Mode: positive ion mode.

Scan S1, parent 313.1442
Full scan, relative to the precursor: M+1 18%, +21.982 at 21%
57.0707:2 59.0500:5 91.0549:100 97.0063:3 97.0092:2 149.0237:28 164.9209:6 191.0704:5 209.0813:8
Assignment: [M+H]+ of C19H20O4; probably Benzyl butyl phthalate, CCCCOC(=O)c1ccccc1C(=O)OCc1ccccc1 or a near isomer. Estimated probability 0.82. tR 2045 s. Collision energy 27.5.
Possible structures for C19H20O4 [M+H]+ (probability): 0.82 Benzyl butyl phthalate, CCCCOC(=O)c1ccccc1C(=O)OCc1ccccc1; 0.18 none of these
Peaks: 59.0500 = C3H7O+; 91.0549 = C7H7+; 149.0237 = C8H5O3+; 191.0704 = C11H11O3+; 209.0813 = C11H13O4+

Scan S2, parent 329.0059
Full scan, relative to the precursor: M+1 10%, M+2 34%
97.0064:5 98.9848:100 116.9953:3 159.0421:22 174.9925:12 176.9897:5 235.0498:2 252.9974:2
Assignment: Ion formula probably C9H19Cl3O4P+. The selected precursor is its M+2 isotope peak. tR 2045 s. Collision energy 27.5.

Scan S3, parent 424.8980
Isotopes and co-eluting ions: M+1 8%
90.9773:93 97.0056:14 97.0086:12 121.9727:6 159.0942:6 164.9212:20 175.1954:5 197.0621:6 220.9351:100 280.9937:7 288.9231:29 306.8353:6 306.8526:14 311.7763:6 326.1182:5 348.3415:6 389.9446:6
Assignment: Reads as inorganic or metal-containing ion. This scan alone may not settle the call. Estimated probability 0.78. tR 2046 s. Collision energy 27.5.

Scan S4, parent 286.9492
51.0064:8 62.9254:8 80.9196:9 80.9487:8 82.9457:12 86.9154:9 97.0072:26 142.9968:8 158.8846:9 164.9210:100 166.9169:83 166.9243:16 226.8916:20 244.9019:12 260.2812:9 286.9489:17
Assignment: Reads as inorganic or metal-containing ion. Estimated probability 0.80. The spectrum may be mixed. tR 2047 s. Collision energy 27.5.

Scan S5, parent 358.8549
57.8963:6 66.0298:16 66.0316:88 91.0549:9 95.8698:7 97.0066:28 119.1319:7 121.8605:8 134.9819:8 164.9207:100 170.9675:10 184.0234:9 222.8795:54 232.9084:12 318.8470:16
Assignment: Reads as inorganic or metal-containing ion. Estimated probability 0.80. The spectrum may be mixed. tR 2047 s. Collision energy 27.5.

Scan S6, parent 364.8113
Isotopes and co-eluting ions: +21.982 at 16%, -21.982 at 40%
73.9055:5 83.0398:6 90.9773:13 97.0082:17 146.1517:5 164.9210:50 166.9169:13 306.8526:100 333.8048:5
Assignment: Reads as inorganic or metal-containing ion. Estimated probability 0.80. tR 2047 s. Collision energy 27.5.

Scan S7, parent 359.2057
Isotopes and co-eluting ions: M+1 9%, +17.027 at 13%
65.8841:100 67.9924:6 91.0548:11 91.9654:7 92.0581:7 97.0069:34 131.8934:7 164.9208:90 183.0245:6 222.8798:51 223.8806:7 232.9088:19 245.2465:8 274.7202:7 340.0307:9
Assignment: Ion formula probably C21H28NO4+. The selected precursor is its M+1 isotope peak. tR 2049 s. Collision energy 27.5.

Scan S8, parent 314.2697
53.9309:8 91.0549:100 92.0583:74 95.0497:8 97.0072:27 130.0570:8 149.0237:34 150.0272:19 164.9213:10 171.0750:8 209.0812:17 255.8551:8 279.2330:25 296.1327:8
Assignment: Tentatively the lipid FA 18:2;O (C18H32O3, [M+NH4]+). The spectrum may be mixed. tR 2050 s. Collision energy 27.5.

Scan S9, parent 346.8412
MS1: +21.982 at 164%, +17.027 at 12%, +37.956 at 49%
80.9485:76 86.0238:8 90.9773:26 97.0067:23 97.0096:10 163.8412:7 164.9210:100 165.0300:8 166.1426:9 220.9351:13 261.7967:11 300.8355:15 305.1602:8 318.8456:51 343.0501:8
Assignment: Reads as inorganic or metal-containing ion. Estimated probability 0.80. tR 2052 s. Collision energy 27.5.

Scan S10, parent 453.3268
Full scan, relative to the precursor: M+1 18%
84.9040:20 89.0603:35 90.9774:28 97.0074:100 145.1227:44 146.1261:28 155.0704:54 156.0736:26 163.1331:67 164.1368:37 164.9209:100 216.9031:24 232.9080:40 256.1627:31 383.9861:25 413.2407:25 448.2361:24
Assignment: Composition C22H46NO8+; not identified further. The selected precursor is its M+1 isotope peak. tR 2053 s. Collision energy 27.5.

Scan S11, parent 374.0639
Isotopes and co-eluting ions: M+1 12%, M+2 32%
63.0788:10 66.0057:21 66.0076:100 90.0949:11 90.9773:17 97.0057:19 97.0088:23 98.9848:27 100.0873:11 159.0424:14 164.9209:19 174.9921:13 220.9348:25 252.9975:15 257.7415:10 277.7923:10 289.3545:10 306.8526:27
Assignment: Reads as inorganic or metal-containing ion. This scan alone may not settle the call. Estimated probability 0.78. tR 2054 s. Collision energy 27.5.

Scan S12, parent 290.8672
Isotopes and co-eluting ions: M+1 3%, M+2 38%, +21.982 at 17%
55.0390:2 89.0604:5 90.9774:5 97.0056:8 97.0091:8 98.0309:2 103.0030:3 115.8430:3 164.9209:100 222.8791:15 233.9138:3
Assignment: Reads as inorganic or metal-containing ion. Estimated probability 0.80. tR 2055 s. Collision energy 27.5.

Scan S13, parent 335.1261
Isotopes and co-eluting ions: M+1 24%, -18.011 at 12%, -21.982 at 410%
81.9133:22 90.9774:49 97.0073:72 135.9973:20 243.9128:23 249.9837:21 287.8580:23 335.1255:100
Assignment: Composition C19H20NaO4+; not identified further. Another ion of the same compound would help confirm this. Some main peaks are unassigned, so the spectrum may be mixed. tR 2055 s. Collision energy 27.5.

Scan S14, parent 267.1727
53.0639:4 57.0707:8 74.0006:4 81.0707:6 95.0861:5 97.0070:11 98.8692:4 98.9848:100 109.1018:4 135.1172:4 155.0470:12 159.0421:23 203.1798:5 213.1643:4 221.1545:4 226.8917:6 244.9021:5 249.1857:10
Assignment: Fragments with one fitting formula: 95.0861 C7H11+. Candidate ion formulas, none certain: C13H28ClO3+, score 0.28. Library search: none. The spectrum may be mixed. tR 2055 s. Collision energy 27.5.

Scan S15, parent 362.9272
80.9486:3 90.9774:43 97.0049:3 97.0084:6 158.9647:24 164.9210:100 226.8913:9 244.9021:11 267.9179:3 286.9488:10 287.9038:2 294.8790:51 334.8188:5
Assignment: Reads as inorganic or metal-containing ion. Estimated probability 0.80. The spectrum may be mixed. tR 2057 s. Collision energy 27.5.

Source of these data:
Instrument: Thermo Q Exactive Orbitrap
Run details: run type: blank; method: ACN phase; reversed phase C18; positive mode
Project: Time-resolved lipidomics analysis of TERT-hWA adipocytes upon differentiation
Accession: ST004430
